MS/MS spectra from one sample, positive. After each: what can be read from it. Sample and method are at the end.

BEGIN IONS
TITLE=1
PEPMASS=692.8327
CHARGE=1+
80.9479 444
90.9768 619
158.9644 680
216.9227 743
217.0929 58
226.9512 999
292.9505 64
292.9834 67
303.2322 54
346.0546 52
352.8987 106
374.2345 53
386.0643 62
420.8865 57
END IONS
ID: Reads as inorganic or metal-containing ion. tR 8.4 min.

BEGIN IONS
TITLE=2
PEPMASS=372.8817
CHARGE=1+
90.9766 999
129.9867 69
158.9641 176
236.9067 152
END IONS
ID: Reads as inorganic or metal-containing ion. tR 8.4 min.

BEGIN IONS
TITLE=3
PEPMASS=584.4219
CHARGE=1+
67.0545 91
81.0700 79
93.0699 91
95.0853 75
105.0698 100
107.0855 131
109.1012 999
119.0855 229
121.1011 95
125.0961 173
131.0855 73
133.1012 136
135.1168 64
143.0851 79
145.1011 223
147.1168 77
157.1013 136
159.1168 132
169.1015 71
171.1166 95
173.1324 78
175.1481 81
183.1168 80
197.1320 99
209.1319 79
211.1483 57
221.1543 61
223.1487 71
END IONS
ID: Small ions: 173.1324 C13H17+, 171.1166 C13H15+, 169.1015 C13H13+, 159.1168 C12H15+, 157.1013 C12H13+, 147.1168 C11H15+, 145.1011 C11H13+, 143.0851 C11H11+, 135.1168 C10H15+, 133.1012 C10H13+, 131.0855 C10H11+, 125.0961 C8H13O+, 121.1011 C9H13+, 119.0855 C9H11+, 109.1012 C8H13+, 107.0855 C8H11+, 105.0698 C8H9+, 95.0853 C7H11+, 93.0699 C7H9+, 81.0700 C6H9+, 67.0545 C5H7+. Ranked ion formulas (unconfirmed): C36H59NO3P+ (score 0.10, explains 100%). tR 8.4 min.

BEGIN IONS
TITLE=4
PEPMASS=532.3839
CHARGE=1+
57.0703 458 C4H9+ (piece *C(C)(C)C)
87.0442 100 C4H7O2+
89.0597 999
90.9764 45
121.0647 321 C8H9O+
133.0859 614
147.0800 101 C10H11O+
165.0909 222 C10H13O2+
177.1122 130
209.1176 78 C12H17O3+
233.1899 205 C16H25O+ (piece *CCOc1ccc(C(C)(C)CC(C)(C)C)cc1)
277.2155 245 C18H29O2+ (piece *CCOCCOc1ccc(C(C)(C)CC(C)(C)C)cc1)
403.2313 205 C20H35O8+ (piece *c1ccc(OCCOCCOCCOCCOCCOCCOCCO)cc1)
515.3575 134 C28H51O8+ (NH3 lost)
END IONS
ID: [M+NH4]+ of C28H50O8, probably CC(C)(C)CC(C)(C)c1ccc(OCCOCCOCCOCCOCCOCCOCCO)cc1. tR 8.5 min.
Ranked candidates for C28H50O8 [M+NH4]+: CC(C)(C)CC(C)(C)c1ccc(OCCOCCOCCOCCOCCOCCOCCO)cc1, p=77% | not listed, p=23%

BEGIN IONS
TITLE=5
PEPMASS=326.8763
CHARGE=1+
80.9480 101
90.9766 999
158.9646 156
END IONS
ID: Reads as inorganic or metal-containing ion. tR 8.6 min.

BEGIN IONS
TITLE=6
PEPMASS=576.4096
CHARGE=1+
57.0704 500 C4H9+
87.0441 149 C4H7O2+
89.0597 999 C4H9O2+
90.9766 282
121.0646 267 C8H9O+
133.0860 632 C6H13O3+
147.0805 121 C10H11O+
158.9639 148
165.0910 184 C10H13O2+
177.1121 122 C8H17O4+
226.9516 151
233.1904 242 C16H25O+
277.2160 350 C18H29O2+
447.2596 57 C22H39O9+
559.3798 54
END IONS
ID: Tentatively CCCCCCCCc1ccc(OCCOCCOCCOCCOCCOCCOCCOCCO)cc1 or a related isomer (C30H54O9, [M+NH4]+). tR 8.7 min.
Ranked candidates for C30H54O9 [M+NH4]+: Anapoe-X-114, CC(C)(C)CC(C)(C)c1ccc(OCCOCCOCCOCCOCCOCCOCCOCCO)cc1, p=30% | CCCCCCCCc1ccc(OCCOCCOCCOCCOCCOCCOCCOCCO)cc1, p=27% | not listed, p=43%

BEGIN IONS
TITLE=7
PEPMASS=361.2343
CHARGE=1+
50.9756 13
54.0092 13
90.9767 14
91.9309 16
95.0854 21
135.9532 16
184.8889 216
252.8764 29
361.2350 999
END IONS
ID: Best ion formula, uncertain: C20H34NaO4+. Another ion of the same compound would help confirm this. tR 8.8 min.

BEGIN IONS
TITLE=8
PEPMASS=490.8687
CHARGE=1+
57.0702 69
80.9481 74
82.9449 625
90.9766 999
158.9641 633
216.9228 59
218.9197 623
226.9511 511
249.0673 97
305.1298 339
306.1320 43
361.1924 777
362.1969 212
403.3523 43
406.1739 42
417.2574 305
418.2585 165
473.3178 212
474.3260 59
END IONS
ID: Reads as inorganic or metal-containing ion. tR 8.9 min.

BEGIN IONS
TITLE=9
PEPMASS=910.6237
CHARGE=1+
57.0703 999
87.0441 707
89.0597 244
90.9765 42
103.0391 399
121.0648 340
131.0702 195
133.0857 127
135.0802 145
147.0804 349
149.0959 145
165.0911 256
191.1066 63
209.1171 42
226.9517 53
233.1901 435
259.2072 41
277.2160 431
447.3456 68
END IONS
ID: Small ions: 131.0702 C6H11O3+, 121.0648 C8H9O+, 103.0391 C4H7O3+, 89.0597 C4H9O2+, 87.0441 C4H7O2+, 57.0703 C4H9+. Often a marker: 89.0597 (polyethylene glycol unit); isomers are possible. tR 8.9 min.

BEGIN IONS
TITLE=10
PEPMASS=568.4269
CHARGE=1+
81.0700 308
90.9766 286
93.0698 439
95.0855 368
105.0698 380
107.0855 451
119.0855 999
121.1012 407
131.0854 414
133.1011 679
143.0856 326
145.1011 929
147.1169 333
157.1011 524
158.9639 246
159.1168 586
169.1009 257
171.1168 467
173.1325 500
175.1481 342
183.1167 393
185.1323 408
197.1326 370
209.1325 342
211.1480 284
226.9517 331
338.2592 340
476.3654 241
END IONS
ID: Small ions: 173.1325 C13H17+, 171.1168 C13H15+, 169.1009 C13H13+, 159.1168 C12H15+, 157.1011 C12H13+, 147.1169 C11H15+, 145.1011 C11H13+, 143.0856 C11H11+, 133.1011 C10H13+, 131.0854 C10H11+, 121.1012 C9H13+, 119.0855 C9H11+, 107.0855 C8H11+, 105.0698 C8H9+, 95.0855 C7H11+, 93.0698 C7H9+, 81.0700 C6H9+. Ranked ion formulas (unconfirmed): C36H59NO2P+ (score 0.12, explains 100%). tR 8.9 min.

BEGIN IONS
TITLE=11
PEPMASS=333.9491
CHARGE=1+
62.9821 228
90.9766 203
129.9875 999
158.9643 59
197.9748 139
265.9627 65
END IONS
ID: Reads as inorganic or metal-containing ion. tR 8.9 min.

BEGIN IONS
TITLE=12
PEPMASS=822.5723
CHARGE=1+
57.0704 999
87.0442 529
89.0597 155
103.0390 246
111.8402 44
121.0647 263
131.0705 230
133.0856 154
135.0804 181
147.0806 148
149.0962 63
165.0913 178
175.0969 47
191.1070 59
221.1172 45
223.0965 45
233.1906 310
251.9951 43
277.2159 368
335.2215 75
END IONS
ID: Small ions: 149.0962 C10H13O+, 135.0804 C9H11O+, 131.0705 C6H11O3+, 103.0390 C4H7O3+, 89.0597 C4H9O2+, 87.0442 C4H7O2+, 57.0704 C4H9+. Often a marker: 89.0597 (polyethylene glycol unit); isomers are possible. tR 9.0 min.

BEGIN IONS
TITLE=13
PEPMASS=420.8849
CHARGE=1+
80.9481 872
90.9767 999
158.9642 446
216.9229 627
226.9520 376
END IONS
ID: Reads as inorganic or metal-containing ion. tR 9.0 min.

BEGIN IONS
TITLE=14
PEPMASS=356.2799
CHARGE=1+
57.0703 508 C4H9+
63.0859 55
80.9480 75
82.9453 83
89.0597 309
93.0701 59 C7H9+
121.0649 469 C8H9O+
133.0861 110
165.0910 526 C10H13O2+
227.1280 999 C12H19O4+
354.3712 57
END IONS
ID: Tentatively CC(C)(C)CC(C)(C)c1ccc(OCCOCCOCCO)cc1 or a related isomer (C20H34O4, [M+NH4]+). Likely class: Benzene and substituted derivatives. tR 9.0 min.
Ranked candidates for C20H34O4 [M+NH4]+: CC(C)(C)CC(C)(C)c1ccc(OCCOCCOCCO)cc1, p=42% | not listed, p=58%

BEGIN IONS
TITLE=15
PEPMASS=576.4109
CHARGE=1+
57.0704 421 C4H9+
87.0441 196 C4H7O2+
89.0598 999 C4H9O2+
90.9766 298
121.0651 270 C8H9O+
129.9873 62
133.0860 591 C6H13O3+
147.0805 167 C10H11O+
158.9638 148
165.0914 145 C10H13O2+
177.1117 198 C8H17O4+
226.9510 155
233.1908 300 C16H25O+
277.2156 357 C18H29O2+
321.2399 49
447.2576 73 C22H39O9+
559.3831 68 C30H55O9+ (NH3 lost)
END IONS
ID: [M+NH4]+ of C30H54O9; best candidate, uncertain: Anapoe-X-114, CC(C)(C)CC(C)(C)c1ccc(OCCOCCOCCOCCOCCOCCOCCOCCO)cc1. tR 9.1 min.
Ranked candidates for C30H54O9 [M+NH4]+: Anapoe-X-114, CC(C)(C)CC(C)(C)c1ccc(OCCOCCOCCOCCOCCOCCOCCOCCO)cc1, p=51% | CCCCCCCCc1ccc(OCCOCCOCCOCCOCCOCCOCCOCCO)cc1, p=11% | not listed, p=38%

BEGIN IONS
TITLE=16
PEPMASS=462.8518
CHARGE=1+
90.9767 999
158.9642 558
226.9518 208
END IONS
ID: Probably not a sample metabolite as such: salt cluster ion, C4H8O10Cl2Na6K+. tR 9.1 min.

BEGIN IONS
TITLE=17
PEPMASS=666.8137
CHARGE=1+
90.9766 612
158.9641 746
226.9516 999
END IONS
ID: Reads as inorganic or metal-containing ion. tR 9.1 min.

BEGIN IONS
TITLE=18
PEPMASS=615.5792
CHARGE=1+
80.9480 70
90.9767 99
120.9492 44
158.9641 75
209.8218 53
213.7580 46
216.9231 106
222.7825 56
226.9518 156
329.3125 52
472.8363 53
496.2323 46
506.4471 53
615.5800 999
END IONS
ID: Reads as inorganic or metal-containing ion. tR 9.1 min.

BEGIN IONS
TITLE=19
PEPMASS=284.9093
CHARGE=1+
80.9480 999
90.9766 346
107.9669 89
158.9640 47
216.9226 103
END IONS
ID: Reads as inorganic or metal-containing ion. tR 9.2 min.

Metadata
Species: Homo sapiens
Mass spectrometer: Q Exactive
Run details: treatment: stored in buffer; material: stool; method: C18 RP UHPLC positive, Q Exactive
Title: Neurogerm Core buffer-stored samples.
